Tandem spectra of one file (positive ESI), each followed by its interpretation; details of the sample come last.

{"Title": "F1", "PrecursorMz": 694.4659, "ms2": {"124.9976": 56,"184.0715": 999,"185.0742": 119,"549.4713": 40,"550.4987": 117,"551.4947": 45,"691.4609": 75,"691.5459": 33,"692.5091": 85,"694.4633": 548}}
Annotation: Ion formula probably C35H69NO10P+. This scan alone may not settle the call. (p = 0.77). Elutes at 10.3 min.
Chance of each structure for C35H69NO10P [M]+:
  CCCCCCCCCCCC(=O)OC1C(COP(=O)(O)OCC[N+](C)(C)C)OC(OC)C1OC(=O)CCCCCCCCCCC 11%
  none of these 89%
Peak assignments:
  694.4633 = precursor
  184.0715 = C5H15NO4P+

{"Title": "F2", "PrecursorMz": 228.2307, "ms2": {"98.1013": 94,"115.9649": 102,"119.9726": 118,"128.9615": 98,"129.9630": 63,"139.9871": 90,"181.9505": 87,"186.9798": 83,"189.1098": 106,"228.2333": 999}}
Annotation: Ion formula probably C14H30NO+. Possibly formed in the source. Elutes at 10.4 min.

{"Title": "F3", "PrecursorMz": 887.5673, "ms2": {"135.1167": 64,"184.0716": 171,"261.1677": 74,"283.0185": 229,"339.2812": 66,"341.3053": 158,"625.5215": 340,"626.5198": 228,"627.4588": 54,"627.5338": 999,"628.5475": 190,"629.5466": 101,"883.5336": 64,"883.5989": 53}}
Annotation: Probably PI 38:4, C47H83O13P, as [M+H]+. (p = 0.74). Elutes at 10.4 min.
Peak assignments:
  629.5466 = C41H73O4+
  627.5338 = C41H71O4+
  625.5215 = C41H69O4+
  341.3053 = C21H41O3+
  283.0185 = C8H12O9P+
  261.1677 = C13H25O5+
  184.0716 = C9H12O4+•
  135.1167 = C10H15+

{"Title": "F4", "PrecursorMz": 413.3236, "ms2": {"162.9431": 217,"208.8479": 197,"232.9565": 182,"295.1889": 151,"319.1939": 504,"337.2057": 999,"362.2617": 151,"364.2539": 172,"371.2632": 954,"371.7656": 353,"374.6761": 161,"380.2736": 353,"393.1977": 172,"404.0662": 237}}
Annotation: Ion formula probably C22H46NaO5+. This ion alone may not settle the call. Much of the strong signal is not assigned to this ion. Elutes at 10.4 min.

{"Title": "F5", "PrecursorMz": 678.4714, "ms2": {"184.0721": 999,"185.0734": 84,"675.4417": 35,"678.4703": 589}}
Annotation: Ion C35H69NO9P+, likely [M+H]+ of C35H68NO9P; structure open. This scan alone may not settle the call. (p = 0.74). Elutes at 10.5 min.
Peak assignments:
  678.4703 = precursor
  184.0721 = C5H15NO4P+

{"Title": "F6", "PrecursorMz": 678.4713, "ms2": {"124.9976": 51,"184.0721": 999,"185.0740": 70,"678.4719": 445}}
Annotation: Composition C35H69NO9P+; not identified further. This scan alone may not settle the call. (p = 0.96). Elutes at 10.5 min.
Peak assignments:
  678.4719 = precursor
  184.0721 = C5H15NO4P+

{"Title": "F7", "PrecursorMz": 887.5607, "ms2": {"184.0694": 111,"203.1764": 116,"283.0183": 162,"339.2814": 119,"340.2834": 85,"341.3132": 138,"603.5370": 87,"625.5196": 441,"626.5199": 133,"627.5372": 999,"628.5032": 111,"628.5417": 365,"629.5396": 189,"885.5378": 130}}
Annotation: Ion formula probably C47H84O13P+. Elutes at 10.5 min.

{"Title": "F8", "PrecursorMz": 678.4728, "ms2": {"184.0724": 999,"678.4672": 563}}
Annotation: Ion formula probably C35H69NO9P+. Likely class: Glycerophospholipids. This scan alone may not settle the call. (p = 0.90). Elutes at 10.5 min.
Peak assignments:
  678.4672 = precursor
  184.0724 = C5H15NO4P+

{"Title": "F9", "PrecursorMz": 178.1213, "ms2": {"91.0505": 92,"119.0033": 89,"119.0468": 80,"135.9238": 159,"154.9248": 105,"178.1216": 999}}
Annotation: Composition C11H16NO+; not identified further. This scan alone may not settle the call. Elutes at 10.5 min.

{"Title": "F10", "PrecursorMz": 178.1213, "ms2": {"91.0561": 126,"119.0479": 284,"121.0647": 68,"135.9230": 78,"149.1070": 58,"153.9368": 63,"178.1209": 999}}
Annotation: Ion formula probably C11H16NO+. This scan alone may not settle the call. (p = 0.89). Elutes at 10.5 min.
Peak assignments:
  178.1209 = precursor
  121.0647 = C8H9O+ (C3H7N lost)
  119.0479 = C8H7O+ (C3H9N lost)

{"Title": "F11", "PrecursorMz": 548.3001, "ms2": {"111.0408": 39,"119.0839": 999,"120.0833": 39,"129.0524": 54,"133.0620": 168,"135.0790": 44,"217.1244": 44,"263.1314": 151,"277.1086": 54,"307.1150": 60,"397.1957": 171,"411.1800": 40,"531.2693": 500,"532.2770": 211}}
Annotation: Candidate ion formulas, none certain: C28H47NNaO6S+ (88% of fragment height). Elutes at 10.6 min.

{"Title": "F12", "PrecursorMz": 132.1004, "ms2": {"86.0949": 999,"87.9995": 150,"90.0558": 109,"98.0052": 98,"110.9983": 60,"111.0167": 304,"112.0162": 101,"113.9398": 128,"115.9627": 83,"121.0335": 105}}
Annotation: Neutral losses: CH2O2 to 86.0949. Elutes at 10.7 min.

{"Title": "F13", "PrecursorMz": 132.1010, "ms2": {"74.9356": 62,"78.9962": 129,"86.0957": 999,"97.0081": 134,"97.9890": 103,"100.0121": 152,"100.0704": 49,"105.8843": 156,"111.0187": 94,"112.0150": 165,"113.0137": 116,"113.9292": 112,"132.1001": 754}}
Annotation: Ion C6H14NO2+, likely [M+H]+ of C6H13NO2; structure open. Elutes at 10.7 min.

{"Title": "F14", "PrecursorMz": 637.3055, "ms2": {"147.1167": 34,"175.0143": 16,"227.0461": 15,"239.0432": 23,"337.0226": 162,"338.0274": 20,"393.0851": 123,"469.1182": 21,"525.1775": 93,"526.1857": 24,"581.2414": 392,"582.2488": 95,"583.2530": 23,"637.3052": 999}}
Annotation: Ion formula probably C33H51O8P2+. (p = 0.58). Elutes at 10.8 min.
Chance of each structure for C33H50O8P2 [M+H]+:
  CC(C)(C)c1ccc(OP2(=O)OCC3(CO2)COP(=O)(Oc2ccc(C(C)(C)C)cc2C(C)(C)C)OC3)c(C(C)(C)C)c1 42%
  none of these 58%
Peak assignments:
  637.3052 = precursor
  582.2488 = C29H44O8P2+•
  581.2414 = C29H43O8P2+ (C4H8 lost)
  525.1775 = C25H35O8P2+
  469.1182 = C21H27O8P2+
  393.0851 = C15H23O8P2+
  239.0432 = C4H17O7P2+
  147.1167 = C11H15+

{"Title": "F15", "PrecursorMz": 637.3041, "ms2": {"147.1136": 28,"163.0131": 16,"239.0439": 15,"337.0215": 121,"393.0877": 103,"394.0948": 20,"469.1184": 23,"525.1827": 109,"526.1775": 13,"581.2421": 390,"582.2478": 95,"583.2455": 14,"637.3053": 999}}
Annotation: Ion formula probably C33H51O8P2+. (p = 0.58). Elutes at 10.8 min.
Chance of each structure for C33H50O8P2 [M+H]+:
  CC(C)(C)c1ccc(OP2(=O)OCC3(CO2)COP(=O)(Oc2ccc(C(C)(C)C)cc2C(C)(C)C)OC3)c(C(C)(C)C)c1 41%
  none of these 59%
Peak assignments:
  637.3053 = precursor
  581.2421 = C29H43O8P2+ (C4H8 lost)
  469.1184 = C21H27O8P2+
  393.0877 = C15H23O8P2+
  337.0215 = C11H15O8P2+

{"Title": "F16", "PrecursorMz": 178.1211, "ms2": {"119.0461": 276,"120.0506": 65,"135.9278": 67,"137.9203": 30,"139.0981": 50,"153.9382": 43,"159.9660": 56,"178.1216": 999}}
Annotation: Ion formula probably C11H16NO+. This scan alone may not settle the call. Elutes at 10.8 min.

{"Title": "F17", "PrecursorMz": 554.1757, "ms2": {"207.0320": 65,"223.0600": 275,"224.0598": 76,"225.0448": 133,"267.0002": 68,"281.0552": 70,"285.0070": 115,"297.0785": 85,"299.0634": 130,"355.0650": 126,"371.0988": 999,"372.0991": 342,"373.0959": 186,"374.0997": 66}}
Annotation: Likely siloxane background ion. (p = 0.95). Elutes at 11.0 min.

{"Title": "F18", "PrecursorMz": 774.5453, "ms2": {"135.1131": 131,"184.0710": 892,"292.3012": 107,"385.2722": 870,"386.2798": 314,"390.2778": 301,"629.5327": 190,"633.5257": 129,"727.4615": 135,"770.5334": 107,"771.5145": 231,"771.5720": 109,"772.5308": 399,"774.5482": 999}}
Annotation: Neutral losses: C2H8NO4P to 633.5257. Elutes at 11.1 min.

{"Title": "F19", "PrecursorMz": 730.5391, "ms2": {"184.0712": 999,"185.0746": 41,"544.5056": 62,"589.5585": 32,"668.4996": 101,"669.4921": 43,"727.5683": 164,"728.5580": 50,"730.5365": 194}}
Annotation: Ion C40H77NO8P+, likely [M+H]+ of C40H76NO8P; structure open. Likely class: Glycerophospholipids. (p = 0.82). Elutes at 11.1 min.
Peak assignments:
  730.5365 = precursor
  668.4996 = C38H71NO6P+ (C2H6O2 lost)
  544.5056 = C36H66NO2+
  184.0712 = C9H12O4+•

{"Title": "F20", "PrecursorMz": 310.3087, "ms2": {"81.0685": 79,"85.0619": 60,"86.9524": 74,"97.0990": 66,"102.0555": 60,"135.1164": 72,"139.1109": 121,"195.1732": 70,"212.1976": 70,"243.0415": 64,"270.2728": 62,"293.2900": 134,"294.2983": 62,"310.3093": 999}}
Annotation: Ion formula probably C20H40NO+. This scan alone may not settle the call. Elutes at 11.1 min.

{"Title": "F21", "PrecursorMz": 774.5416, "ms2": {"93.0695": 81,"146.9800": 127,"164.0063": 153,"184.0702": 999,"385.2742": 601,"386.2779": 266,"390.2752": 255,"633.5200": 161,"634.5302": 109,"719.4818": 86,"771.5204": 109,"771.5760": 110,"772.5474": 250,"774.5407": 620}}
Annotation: Ion formula probably C45H77NO7P+. Elutes at 11.1 min.

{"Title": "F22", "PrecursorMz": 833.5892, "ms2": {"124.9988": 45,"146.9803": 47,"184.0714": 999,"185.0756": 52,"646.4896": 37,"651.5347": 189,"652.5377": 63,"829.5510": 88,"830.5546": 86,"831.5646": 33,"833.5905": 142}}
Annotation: Probably PC 40:7, C48H82NO8P, as [M+H]+. What was isolated is the M+1 isotope of that ion. (p = 0.89). Elutes at 11.2 min.

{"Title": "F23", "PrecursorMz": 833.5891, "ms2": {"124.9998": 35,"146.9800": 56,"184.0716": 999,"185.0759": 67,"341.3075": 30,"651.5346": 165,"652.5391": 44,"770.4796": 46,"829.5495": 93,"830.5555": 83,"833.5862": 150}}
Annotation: Probably PC 40:7, C48H82NO8P, as [M+H]+. What was isolated is the M+1 isotope of that ion. (p = 0.88). Elutes at 11.2 min.

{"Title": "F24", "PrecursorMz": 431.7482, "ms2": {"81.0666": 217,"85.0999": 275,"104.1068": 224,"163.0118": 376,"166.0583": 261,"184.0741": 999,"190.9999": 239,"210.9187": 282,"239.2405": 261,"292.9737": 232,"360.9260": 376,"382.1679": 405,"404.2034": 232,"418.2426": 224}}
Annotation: Not annotated. Elutes at 11.2 min.

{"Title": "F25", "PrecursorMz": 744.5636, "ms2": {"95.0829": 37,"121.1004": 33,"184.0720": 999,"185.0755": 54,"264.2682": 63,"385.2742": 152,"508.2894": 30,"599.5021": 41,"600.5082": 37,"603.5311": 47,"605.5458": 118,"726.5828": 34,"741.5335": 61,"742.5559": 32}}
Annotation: A weak lead: SM 35:4;O3, C40H75N2O7P, [M+NH4]+. (p = 0.58). Elutes at 11.2 min.
Peak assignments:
  264.2682 = C18H34N+

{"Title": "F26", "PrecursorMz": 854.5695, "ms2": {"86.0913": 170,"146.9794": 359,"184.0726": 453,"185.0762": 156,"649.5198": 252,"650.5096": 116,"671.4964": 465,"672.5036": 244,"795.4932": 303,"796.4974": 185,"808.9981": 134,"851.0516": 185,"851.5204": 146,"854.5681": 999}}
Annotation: Composition C48H82NNaO8P+; not identified further. This scan alone may not settle the call. (p = 0.95). Elutes at 11.3 min.
Peak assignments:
  854.5681 = precursor
  796.4974 = C45H74NaO8P+•
  795.4932 = C45H73NaO8P+ (C3H9N lost)

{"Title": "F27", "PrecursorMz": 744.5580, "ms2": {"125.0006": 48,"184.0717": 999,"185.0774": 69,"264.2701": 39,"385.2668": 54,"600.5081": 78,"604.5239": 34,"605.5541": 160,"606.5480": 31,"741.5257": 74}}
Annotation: Ion C41H79NO8P+, likely [M+H]+ of C41H78NO8P; structure open. Likely class: Glycerophospholipids. (p = 0.74). Elutes at 11.3 min.
Peak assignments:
  600.5081 = C35H71NO4P+
  184.0717 = C5H15NO4P+

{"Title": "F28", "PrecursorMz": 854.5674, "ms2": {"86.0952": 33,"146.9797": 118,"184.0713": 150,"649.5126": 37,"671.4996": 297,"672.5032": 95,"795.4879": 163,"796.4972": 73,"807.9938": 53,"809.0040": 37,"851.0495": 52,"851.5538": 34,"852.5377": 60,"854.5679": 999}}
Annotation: Ion C48H82NNaO8P+, likely [M+Na]+ of C48H82NO8P; structure open. (p = 0.71). Elutes at 11.3 min.
Peak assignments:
  854.5679 = precursor
  796.4972 = C45H74NaO8P+•
  795.4879 = C45H73NaO8P+ (C3H9N lost)
  86.0952 = C5H12N+

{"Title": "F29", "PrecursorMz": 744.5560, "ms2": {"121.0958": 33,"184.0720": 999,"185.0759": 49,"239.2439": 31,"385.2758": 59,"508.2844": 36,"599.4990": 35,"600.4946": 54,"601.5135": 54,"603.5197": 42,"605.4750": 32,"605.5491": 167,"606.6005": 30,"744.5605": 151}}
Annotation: Ion formula probably C41H79NO8P+. Likely class: Glycerophospholipids. This scan alone may not settle the call. (p = 0.90). Elutes at 11.3 min.
Peak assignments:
  605.5491 = C39H73O4+
  601.5135 = C39H69O4+
  600.4946 = C38H66NO4+
  184.0720 = C5H15NO4P+

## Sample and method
Sample origin: Mus musculus
Acquired on: maXis
Health: autism spectrum disorder model
Title: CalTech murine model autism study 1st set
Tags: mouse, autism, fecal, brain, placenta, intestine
